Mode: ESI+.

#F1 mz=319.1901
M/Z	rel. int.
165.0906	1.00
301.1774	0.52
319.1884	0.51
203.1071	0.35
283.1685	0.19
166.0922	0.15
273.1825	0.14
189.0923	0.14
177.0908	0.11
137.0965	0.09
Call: By mass alone: 137.0965 C9H13O+. It comes off at 4.7 min.

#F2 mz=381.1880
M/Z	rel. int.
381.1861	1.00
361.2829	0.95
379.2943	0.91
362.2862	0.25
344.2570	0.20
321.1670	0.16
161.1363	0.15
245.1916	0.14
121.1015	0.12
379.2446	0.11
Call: Losses from the precursor: C2H4O2 to 321.1670. By mass alone: 121.1015 C9H13+. It comes off at 4.7 min.

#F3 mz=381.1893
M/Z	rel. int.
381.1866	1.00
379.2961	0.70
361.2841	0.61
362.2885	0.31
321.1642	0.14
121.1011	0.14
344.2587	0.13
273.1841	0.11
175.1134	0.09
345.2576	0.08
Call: Likely formula C18H30O7 ([M+Na]+, ion C18H30NaO7+). Much of the strong signal is not assigned to this ion. It comes off at 4.8 min.

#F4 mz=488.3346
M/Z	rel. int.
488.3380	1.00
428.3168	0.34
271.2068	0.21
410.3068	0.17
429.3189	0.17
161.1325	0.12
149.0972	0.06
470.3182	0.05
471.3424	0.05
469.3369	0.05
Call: Ion formula probably C29H46NO5+. This scan alone may not settle the call. Estimated probability 0.81. It comes off at 4.8 min.
Peaks:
m/z 161.1325 C12H17+
m/z 271.2068 C19H27O+
m/z 410.3068 C27H40NO2+ (loss of C2H6O3)
m/z 428.3168 C27H42NO3+ (loss of C2H4O2)
m/z 488.3380 C29H46NO5+ (precursor)

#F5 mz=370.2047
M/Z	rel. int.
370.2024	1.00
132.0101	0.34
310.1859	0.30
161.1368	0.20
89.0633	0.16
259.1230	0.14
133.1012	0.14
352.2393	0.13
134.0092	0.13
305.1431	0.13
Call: By mass alone: 133.1012 C10H13+. It comes off at 4.8 min.

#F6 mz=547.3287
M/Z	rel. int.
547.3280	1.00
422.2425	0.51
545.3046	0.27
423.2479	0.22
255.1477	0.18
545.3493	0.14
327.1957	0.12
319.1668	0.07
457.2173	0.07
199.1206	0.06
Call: Ion formula probably C32H43N4O4+. This scan alone may not settle the call. It comes off at 4.8 min.

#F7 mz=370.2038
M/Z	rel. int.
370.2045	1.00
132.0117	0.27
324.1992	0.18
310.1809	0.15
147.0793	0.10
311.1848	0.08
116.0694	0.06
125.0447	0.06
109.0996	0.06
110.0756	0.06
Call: Ion formula probably C19H32NO4S+. It comes off at 4.8 min.

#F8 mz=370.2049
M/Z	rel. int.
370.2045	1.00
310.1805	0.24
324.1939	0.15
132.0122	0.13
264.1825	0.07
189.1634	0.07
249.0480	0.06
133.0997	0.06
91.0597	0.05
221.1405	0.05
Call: Ion formula probably C19H32NO4S+. This scan alone may not settle the call. It comes off at 4.8 min.

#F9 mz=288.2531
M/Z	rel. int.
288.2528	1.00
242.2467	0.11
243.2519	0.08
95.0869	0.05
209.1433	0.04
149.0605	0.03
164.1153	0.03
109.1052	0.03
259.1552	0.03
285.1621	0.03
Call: Ion formula C16H34NO3+; adduct and structure open. It comes off at 4.8 min.

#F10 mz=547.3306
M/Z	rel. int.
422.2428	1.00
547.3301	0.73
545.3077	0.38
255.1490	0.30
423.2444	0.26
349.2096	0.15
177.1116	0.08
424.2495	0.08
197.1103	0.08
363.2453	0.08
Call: Unknown. It comes off at 4.8 min.

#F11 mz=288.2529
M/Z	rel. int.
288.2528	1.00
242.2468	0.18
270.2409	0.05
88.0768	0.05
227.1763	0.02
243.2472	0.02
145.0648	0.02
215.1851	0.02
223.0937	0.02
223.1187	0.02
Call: Ion formula C16H34NO3+; adduct and structure open. It comes off at 4.9 min.

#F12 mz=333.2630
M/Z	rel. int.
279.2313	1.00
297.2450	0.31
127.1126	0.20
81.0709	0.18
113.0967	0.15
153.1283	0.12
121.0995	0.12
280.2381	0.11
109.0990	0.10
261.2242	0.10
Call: Likely formula C18H36O5 ([M+H]+, ion C18H37O5+). This scan alone may not settle the call. Estimated probability 0.77. It comes off at 4.9 min.
Peaks:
m/z 81.0709 C6H9+
m/z 113.0967 C7H13O+
m/z 127.1126 C8H15O+
m/z 153.1283 C10H17O+ (loss of C8H20O4)
m/z 279.2313 C18H31O2+ (loss of 3 H2O)
Structure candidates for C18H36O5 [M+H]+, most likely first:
Isophloionolic acid, O=C(O)CCCCCCCC(O)C(O)CCCCCCCCO, p=0.08
9,10,13-trihydroxystearic acid, CCCCCC(O)CCC(O)C(O)CCCCCCCC(=O)O, p=0.08
9,10,12-trihydroxyoctadecanoic acid, CCCCCCC(O)CC(O)C(O)CCCCCCCC(=O)O, p=0.03
not listed, p=0.81

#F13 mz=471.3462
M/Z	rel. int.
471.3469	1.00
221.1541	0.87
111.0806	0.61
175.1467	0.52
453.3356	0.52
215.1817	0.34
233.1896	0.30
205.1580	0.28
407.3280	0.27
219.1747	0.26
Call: Ion formula C30H47O4+; adduct and structure open. It comes off at 4.9 min.

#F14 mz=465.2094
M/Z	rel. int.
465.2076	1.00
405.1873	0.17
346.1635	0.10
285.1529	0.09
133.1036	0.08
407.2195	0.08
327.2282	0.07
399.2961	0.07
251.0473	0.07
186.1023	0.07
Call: Ion formula probably C22H34NaO9+. This scan alone may not settle the call. It comes off at 4.9 min.

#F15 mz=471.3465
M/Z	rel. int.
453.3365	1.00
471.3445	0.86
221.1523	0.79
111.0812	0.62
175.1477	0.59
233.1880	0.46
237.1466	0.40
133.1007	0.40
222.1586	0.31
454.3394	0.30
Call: Ion formula C30H47O4+; adduct and structure open. It comes off at 4.9 min.

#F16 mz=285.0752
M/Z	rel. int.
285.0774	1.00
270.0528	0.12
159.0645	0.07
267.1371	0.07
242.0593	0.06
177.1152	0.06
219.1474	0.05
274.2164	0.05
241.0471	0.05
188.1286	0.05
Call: Ion formula C16H13O5+; adduct and structure open. It comes off at 4.9 min.

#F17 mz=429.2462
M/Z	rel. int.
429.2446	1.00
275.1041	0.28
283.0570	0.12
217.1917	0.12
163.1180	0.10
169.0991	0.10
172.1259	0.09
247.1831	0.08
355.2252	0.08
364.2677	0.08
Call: Unassigned. It comes off at 4.9 min.

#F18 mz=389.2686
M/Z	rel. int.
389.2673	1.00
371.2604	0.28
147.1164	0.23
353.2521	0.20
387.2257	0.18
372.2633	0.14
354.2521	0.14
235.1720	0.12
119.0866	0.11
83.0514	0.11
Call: Ion formula probably C24H37O4+. It comes off at 4.9 min.

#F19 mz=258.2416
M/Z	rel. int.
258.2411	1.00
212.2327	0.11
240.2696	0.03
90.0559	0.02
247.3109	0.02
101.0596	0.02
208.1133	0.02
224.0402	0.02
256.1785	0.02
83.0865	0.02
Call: By mass alone: 101.0596 C5H9O2+. It comes off at 4.9 min.

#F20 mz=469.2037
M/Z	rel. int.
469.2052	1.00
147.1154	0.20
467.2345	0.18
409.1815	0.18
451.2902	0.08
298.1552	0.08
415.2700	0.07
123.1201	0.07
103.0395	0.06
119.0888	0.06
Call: Ion formula probably C21H34NaO10+. This scan alone may not settle the call. It comes off at 4.9 min.

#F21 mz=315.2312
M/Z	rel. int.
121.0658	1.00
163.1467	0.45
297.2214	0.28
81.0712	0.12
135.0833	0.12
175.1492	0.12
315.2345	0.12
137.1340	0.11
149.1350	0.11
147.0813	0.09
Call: Ion formula C21H31O2+; adduct and structure open. This scan alone may not settle the call. Estimated probability 0.94. It comes off at 5.0 min.
Peaks:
m/z 121.0658 C8H9O+ (loss of C13H22O)
m/z 147.0813 C10H11O+ (loss of C11H20O)
m/z 297.2214 C21H29O+ (loss of H2O)
m/z 315.2345 C21H31O2+ (precursor)
Structure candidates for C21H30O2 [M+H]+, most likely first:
CCC1(O)CCC2C3CCC4=CC(=O)C=CC4(C)C3CCC21C, p=0.10
CCC1CC2C3CCc4cc(OC)ccc4C3CCC2(C)C1O, p=0.03
CC12C=CC(=O)C=C1CCC1C2CCC2(C)C(CCO)CCC12 (in silico), p=0.03
not listed, p=0.84

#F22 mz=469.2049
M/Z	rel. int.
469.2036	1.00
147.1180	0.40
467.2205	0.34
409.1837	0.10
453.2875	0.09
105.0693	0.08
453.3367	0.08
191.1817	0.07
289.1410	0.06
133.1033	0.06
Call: Ion formula probably C21H34NaO10+. This scan alone may not settle the call. It comes off at 5.0 min.

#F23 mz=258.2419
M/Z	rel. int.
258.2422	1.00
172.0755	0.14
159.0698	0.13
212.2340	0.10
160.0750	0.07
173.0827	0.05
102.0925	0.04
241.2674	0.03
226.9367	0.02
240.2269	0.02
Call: Ion formula C15H32NO2+; adduct and structure open. This scan alone may not settle the call. It comes off at 5.0 min.

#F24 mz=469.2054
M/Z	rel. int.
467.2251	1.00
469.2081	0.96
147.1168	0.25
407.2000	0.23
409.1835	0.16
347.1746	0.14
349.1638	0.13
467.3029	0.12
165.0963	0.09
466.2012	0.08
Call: By mass alone: 147.1168 C11H15+. It comes off at 5.0 min.

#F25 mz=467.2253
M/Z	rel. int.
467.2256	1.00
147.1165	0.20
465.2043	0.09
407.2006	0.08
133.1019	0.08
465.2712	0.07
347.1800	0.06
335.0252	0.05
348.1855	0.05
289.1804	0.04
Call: Ion formula probably C22H36NaO9+. This scan alone may not settle the call. It comes off at 5.0 min.

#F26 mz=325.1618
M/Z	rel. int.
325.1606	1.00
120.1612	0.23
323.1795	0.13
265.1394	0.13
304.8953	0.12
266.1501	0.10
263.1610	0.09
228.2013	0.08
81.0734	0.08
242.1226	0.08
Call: Ion formula probably C15H26NaO6+. This scan alone may not settle the call. It comes off at 5.0 min.

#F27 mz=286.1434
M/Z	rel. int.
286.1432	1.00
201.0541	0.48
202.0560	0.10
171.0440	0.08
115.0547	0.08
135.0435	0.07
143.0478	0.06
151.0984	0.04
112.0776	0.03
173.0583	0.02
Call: Ion formula C17H20NO3+; adduct and structure open. This scan alone may not settle the call. Estimated probability 0.96. It comes off at 5.0 min.
Peaks:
m/z 115.0547 C9H7+ (loss of C8H13NO3)
m/z 135.0435 C8H7O2+ (loss of C9H13NO)
m/z 171.0440 C11H7O2+ (loss of C6H13NO)
m/z 201.0541 C12H9O3+ (loss of C5H11N)
m/z 286.1432 C17H20NO3+ (precursor)

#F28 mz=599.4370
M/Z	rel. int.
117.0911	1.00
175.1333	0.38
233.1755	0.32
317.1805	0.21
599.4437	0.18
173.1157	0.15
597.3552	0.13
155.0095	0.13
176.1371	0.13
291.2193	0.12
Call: [M+H]+ of C30H62O11; best candidate, uncertain: PPG (10), CC(O)COC(C)COC(C)COC(C)COC(C)COC(C)COC(C)COC(C)COC(C)COC(C)CO. Estimated probability 0.60. It comes off at 5.1 min.
Peaks:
m/z 117.0911 C6H13O2+
m/z 175.1333 C9H19O3+
m/z 233.1755 C12H25O4+
m/z 599.4437 C30H63O11+ (precursor)
Structure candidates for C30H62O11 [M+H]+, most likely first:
PPG (10), CC(O)COC(C)COC(C)COC(C)COC(C)COC(C)COC(C)COC(C)COC(C)COC(C)CO, p=0.60
CC(O)COC(C)COC(C)COC(C)COC(C)COCC(C)OCC(C)OCC(C)OCC(C)OCC(C)O, p=0.04
not listed, p=0.36

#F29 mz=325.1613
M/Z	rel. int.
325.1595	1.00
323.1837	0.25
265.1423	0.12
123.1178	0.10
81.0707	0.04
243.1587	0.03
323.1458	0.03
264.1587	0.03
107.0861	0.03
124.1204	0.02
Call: By mass alone: 107.0861 C8H11+. It comes off at 5.1 min.

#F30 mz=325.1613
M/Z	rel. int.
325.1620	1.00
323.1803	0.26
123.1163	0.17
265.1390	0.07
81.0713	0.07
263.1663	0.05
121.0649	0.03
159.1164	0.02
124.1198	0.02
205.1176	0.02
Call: Ion formula probably C15H26NaO6+. This scan alone may not settle the call. It comes off at 5.1 min.

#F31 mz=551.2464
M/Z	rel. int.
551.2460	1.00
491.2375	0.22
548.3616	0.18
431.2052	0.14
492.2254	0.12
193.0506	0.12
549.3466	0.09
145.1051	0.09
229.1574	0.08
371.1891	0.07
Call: Ion formula probably C26H40NaO11+. This scan alone may not settle the call. It comes off at 5.1 min.

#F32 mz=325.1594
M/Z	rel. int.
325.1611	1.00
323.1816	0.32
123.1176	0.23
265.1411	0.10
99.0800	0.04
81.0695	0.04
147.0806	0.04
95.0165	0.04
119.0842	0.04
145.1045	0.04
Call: By mass alone: 81.0695 C6H9+. It comes off at 5.1 min.

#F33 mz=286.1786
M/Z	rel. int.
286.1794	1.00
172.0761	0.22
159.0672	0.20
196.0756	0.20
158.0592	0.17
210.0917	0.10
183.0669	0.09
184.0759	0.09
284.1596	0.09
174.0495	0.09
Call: No annotation. It comes off at 5.1 min.

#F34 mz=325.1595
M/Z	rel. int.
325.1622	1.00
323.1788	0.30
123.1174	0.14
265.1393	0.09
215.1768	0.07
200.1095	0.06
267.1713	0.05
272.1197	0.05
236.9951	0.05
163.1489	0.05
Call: Losses from the precursor: C2H4O2 to 265.1393. By mass alone: 123.1174 C9H15+. It comes off at 5.1 min.

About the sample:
Organism: Homo sapiens
Acquired on: maXis impact HD
Run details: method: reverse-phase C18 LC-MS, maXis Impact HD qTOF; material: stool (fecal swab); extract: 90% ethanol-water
Project: American Gut Phase 1 - Metabolomics
MassIVE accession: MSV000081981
